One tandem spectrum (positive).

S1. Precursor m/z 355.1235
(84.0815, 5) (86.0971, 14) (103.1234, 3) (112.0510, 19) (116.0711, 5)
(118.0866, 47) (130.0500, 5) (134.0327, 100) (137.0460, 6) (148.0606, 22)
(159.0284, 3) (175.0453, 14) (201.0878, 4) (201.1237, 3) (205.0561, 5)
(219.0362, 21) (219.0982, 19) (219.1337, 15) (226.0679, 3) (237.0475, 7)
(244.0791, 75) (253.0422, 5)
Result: By mass alone: 118.0866 C5H12NO2+, 86.0971 C5H12N+. RT 0.3 min.

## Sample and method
Source: Mus musculus
MS platform: Q Exactive
Study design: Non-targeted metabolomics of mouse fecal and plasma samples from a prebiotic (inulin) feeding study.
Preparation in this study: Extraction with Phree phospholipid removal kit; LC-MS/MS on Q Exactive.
Extract: Phree phospholipid removal kit
Treatment: inulin prebiotic
Material: feces
Study: Plasma and Fecal Samples
